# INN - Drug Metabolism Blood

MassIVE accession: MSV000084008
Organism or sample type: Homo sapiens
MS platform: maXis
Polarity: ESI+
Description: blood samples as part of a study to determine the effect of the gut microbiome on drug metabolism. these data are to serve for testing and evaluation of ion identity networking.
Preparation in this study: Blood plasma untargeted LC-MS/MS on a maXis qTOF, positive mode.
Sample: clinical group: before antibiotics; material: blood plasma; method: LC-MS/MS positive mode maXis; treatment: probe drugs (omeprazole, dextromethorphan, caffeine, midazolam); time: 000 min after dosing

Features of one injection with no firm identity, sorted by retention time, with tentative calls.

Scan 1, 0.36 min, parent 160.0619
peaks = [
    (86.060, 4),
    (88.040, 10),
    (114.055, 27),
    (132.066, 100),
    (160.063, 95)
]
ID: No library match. Candidate ion formulas, none certain: C6H10NO4+ (68% of fragment height). If C6H10NO4+: peaks explained: 132.066 C5H10NO3+, 114.055 C5H8NO2+, 88.040 C3H6NO2+. Losses from the precursor: CO to 132.066, CH2O2 to 114.055.

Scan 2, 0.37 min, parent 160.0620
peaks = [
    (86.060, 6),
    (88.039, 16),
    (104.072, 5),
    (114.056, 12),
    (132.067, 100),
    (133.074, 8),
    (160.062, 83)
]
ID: C6H10NO4+; most likely C6H9NO4 as [M+H]+. No structure assigned.
Peak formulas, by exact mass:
  160.062 = C6H10NO4+ (precursor)
  132.067 = C5H10NO3+ loss of CO
  114.056 = C5H8NO2+ loss of CH2O2
  104.072 = C4H10NO2+ loss of C2O2
  88.039 = C3H6NO2+ loss of C3H4O2
  86.060 = C4H8NO+ loss of C2H2O3
Possible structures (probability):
  2-(2-oxomorpholin-4-yl)acetic acid, O=C(O)CN1CCOC(=O)C1 as [M+H]+ (11%)
  N-(2-hydroxyethyl)iminodiacetic acid, O=C(O)CN(CCO)CC(=O)O as [M+H-H2O]+ (7%)
  something else (82%)

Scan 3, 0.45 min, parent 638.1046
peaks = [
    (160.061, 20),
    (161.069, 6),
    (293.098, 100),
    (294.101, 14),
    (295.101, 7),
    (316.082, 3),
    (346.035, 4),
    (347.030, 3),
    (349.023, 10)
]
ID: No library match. Candidate ion formulas, none certain: C26H24NO18+ (100% of fragment height).

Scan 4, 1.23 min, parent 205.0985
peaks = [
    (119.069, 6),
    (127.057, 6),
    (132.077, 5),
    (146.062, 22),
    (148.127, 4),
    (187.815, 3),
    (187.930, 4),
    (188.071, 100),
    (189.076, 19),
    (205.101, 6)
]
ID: C11H13N2O2+; most likely C11H12N2O2 as [M+H]+. No structure assigned. This scan alone may not settle the call.
Peak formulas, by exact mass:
  188.071 = C11H10NO2+ loss of NH3
  146.062 = C9H8NO+ loss of C2H5NO
Possible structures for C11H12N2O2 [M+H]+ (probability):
  2-(1H-indol-3-ylmethylamino)acetic acid, O=C(O)CNCc1c[nH]c2ccccc12 (12%)
  Tryptophan, NC(Cc1c[nH]c2ccccc12)C(=O)O (12%)
  Isotryptophan, NC(Cc1cc2ccccc2[nH]1)C(=O)O (7%)
  something else (69%)

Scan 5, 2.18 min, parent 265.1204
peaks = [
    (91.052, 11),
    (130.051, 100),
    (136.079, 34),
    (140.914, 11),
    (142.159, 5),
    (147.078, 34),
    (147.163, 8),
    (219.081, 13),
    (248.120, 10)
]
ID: Tentatively Phenylacetylglutamine, NC(=O)CCC(NC(=O)Cc1ccccc1)C(=O)O or a related isomer (C13H16N2O4, [M+H]+). This scan alone may not settle the call.
Peak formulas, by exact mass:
  147.078 = C5H11N2O3+ loss of C8H6O
  130.051 = C5H8NO3+ loss of C8H9NO
  91.052 = C2H7N2O2+ loss of C11H10O2
Possible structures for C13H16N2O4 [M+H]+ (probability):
  Phenylacetylglutamine, NC(=O)CCC(NC(=O)Cc1ccccc1)C(=O)O (27%)
  something else (73%)

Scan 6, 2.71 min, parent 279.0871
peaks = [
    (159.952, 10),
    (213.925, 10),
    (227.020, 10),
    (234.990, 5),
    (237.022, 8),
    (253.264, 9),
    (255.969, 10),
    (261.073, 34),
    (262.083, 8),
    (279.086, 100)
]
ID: Tentative composition C12H16NaO6+. This scan alone may not settle the call.

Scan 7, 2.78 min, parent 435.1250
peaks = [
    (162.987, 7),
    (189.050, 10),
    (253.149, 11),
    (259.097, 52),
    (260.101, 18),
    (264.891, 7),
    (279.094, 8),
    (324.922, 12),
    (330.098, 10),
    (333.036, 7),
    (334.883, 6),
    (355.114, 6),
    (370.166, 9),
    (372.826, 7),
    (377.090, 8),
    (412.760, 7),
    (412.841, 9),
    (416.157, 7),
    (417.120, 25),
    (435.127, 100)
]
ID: Tentative composition C19H24NaO10+. This scan alone may not settle the call.
Peak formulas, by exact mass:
  435.127 = C19H24NaO10+ (precursor)
  417.120 = C19H22NaO9+ loss of H2O
  355.114 = C18H20NaO6+ loss of CH4O4
  259.097 = C15H15O4+ loss of C4H9NaO6

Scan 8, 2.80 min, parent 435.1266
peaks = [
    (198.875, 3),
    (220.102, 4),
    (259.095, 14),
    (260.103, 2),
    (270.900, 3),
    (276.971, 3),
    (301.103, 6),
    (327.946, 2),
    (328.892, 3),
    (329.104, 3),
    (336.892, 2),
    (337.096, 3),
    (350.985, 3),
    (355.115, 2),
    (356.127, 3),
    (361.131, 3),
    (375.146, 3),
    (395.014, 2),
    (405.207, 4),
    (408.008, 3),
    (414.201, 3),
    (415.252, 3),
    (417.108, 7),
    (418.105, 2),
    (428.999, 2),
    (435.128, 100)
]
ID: Tentative composition C19H24NaO10+. This scan alone may not settle the call.

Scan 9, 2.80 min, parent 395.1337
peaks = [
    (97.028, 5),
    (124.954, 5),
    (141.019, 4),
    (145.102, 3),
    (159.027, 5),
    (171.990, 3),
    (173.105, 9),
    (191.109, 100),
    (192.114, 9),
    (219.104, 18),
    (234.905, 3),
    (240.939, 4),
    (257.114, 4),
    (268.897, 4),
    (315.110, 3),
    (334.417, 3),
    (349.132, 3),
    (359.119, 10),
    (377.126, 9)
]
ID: Composition C19H23O9+; not identified further. This scan alone may not settle the call. Much of the strong signal is not assigned to this ion.

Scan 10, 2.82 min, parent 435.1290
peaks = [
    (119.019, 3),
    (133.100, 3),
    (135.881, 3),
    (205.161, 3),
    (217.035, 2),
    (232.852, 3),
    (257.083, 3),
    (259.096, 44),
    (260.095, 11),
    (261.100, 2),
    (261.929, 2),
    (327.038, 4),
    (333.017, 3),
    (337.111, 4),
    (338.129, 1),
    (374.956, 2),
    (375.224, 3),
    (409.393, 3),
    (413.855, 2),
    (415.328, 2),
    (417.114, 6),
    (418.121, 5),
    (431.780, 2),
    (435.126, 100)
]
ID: Tentative composition C19H24NaO10+. This scan alone may not settle the call.
Peak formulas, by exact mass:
  435.126 = C19H24NaO10+ (precursor)
  417.114 = C19H22NaO9+ loss of H2O
  327.038 = C13H11O10+ loss of C6H13Na
  257.083 = C15H13O4+ loss of C4H11NaO6
  217.035 = C8H9O7+
  205.161 = C14H21O+

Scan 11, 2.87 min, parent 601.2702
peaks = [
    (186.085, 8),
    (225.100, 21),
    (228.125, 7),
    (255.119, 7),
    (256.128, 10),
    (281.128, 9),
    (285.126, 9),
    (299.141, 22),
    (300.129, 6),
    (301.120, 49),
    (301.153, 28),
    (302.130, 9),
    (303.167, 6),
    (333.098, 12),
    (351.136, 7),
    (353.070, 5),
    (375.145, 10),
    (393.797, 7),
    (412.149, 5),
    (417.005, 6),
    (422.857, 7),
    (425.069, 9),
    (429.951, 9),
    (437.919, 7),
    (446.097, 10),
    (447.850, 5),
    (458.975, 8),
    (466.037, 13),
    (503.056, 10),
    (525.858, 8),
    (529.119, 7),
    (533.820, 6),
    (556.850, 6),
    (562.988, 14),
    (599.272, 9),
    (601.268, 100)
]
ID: Tentative composition C33H37N4O7+. This scan alone may not settle the call.
Peak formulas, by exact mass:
  601.268 = C33H37N4O7+ (precursor)
  446.097 = C23H16N3O7+ loss of C10H21N
  412.149 = C21H22N3O6+ loss of C12H15NO
  302.130 = C19H16N3O+
  281.128 = C17H17N2O2+
  256.128 = C11H18N3O4+
  228.125 = C11H18NO4+

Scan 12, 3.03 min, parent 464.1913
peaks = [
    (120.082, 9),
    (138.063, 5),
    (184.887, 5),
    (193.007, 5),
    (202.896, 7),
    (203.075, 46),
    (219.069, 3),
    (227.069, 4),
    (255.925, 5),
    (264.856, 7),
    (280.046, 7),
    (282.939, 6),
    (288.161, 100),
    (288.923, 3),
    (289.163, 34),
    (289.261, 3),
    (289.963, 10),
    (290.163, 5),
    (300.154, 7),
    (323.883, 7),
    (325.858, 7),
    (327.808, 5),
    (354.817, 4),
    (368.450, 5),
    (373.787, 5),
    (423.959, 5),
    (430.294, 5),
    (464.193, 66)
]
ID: C23H30NO9+; most likely C23H29NO9 as [M+H]+. No structure assigned.
Peak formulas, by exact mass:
  464.193 = C23H30NO9+ (precursor)
  290.163 = C13H24NO6+ loss of C10H6O3
  288.161 = C17H22NO3+ loss of C6H8O6
  280.046 = C12H10NO7+ loss of C11H20O2
  227.069 = C14H11O3+
  120.082 = C8H10N+
Possible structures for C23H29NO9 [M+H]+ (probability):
  COc1cc(C=CC=CC(=O)N2CCCCC2)ccc1OC1OC(C(=O)O)C(O)C(O)C1O (in silico) (20%)
  something else (80%)

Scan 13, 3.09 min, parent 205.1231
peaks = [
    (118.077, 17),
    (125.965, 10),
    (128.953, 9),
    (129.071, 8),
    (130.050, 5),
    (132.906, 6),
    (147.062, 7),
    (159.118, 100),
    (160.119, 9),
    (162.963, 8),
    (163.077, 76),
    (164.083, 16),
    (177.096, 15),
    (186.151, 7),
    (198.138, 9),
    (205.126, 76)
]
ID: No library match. Candidate ion formulas, none certain: C13H17O2+ (51% of fragment height). If C13H17O2+: peaks explained: 163.077 C10H11O2+, 159.118 C12H15+, 129.071 C10H9+. Losses from the precursor: C3H6 to 163.077, CH2O2 to 159.118.

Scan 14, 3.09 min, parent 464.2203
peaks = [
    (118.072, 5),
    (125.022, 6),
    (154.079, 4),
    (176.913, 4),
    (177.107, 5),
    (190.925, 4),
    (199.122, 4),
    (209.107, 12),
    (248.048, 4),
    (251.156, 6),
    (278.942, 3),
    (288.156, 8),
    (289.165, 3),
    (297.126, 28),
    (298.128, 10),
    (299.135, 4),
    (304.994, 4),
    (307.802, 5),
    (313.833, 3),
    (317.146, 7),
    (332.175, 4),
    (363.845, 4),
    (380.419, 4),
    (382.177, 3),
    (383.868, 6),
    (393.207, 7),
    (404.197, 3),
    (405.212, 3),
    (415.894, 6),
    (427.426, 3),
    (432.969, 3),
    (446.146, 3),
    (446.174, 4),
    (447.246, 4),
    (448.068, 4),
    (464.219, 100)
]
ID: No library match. Formula: undetermined. Losses from the precursor: C2H4O2 to 404.197, C5H8O4 to 332.175.

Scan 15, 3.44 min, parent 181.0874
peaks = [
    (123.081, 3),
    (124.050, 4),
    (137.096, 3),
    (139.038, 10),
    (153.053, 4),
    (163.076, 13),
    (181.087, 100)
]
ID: Tentative composition C10H13O3+. This scan alone may not settle the call.
Peak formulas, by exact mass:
  181.087 = C10H13O3+ (precursor)
  163.076 = C10H11O2+ loss of H2O
  153.053 = C8H9O3+ loss of C2H4
  139.038 = C7H7O3+ loss of C3H6
  137.096 = C9H13O+ loss of CO2
  123.081 = C8H11O+ loss of C2H2O2

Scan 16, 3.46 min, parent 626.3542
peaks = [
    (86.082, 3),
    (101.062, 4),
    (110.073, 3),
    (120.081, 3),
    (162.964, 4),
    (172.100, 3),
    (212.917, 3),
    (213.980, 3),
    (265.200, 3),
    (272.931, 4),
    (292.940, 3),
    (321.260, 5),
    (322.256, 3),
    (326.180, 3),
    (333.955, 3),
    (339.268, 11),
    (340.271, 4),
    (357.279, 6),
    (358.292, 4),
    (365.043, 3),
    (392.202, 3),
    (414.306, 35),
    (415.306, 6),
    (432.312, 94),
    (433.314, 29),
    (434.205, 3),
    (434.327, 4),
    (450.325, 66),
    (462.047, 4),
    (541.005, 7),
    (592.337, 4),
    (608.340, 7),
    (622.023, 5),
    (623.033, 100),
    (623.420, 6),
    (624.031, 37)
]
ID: C32H52NO11+; most likely C32H51NO11 as [M+H]+. No structure assigned.
